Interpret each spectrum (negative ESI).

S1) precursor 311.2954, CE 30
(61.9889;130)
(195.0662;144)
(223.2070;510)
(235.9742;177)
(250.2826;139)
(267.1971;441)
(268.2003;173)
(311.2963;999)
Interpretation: Ion formula C20H39O2-; adduct and structure open. The spectrum may be mixed. tR 1334 s.

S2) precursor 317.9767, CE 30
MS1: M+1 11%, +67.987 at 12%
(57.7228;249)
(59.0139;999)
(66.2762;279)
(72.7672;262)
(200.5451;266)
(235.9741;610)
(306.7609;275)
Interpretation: Likely salt cluster ion: C6H11NO8PNaK-. A better scan would help confirm this. tR 1335 s.

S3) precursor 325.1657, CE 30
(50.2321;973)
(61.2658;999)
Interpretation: Tentative composition C17H25O6-. A better scan would help confirm this. The spectrum may be mixed. tR 1335 s.

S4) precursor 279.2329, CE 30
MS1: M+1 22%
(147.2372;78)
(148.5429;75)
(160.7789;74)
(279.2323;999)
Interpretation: Ion formula C18H31O2-; adduct and structure open. A better scan would help confirm this. tR 1337 s.

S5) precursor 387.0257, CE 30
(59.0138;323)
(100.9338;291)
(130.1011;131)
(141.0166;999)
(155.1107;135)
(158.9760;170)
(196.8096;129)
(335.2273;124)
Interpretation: Likely salt cluster ion: C10H15O10Na4-. The spectrum may be mixed. tR 1337 s.

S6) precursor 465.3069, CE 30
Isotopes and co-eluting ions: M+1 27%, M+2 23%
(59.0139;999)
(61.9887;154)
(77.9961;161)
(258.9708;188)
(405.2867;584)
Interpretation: Precursor loses C2H4O2 to 405.2867. Ranked ion formulas (unconfirmed): C23H45O9- 0.54. If C23H45O9-: peaks explained: 405.2867 C21H41O7-, 59.0139 C2H3O2-. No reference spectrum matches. tR 1337 s.

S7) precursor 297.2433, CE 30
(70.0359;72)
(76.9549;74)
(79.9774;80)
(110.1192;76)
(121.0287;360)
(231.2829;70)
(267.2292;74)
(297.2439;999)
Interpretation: Ion formula C18H33O3-; adduct and structure open. The spectrum may be mixed. tR 1338 s.

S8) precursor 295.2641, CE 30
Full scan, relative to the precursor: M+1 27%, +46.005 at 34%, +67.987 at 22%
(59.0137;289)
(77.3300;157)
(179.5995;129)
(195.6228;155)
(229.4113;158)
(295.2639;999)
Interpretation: Tentative composition C19H35O2-. A better scan would help confirm this. tR 1338 s.

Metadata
Instrument: Thermo Orbitrap ID-X Tribrid
Run type: pooled QC
Method: negative mode lipidomics, C18
Sample metadata: material: Worms; chromatography: Reversed phase; Thermo Accucore Vanquish C18+ UHPLC (100 x 2.1mm, 1.5um)
Data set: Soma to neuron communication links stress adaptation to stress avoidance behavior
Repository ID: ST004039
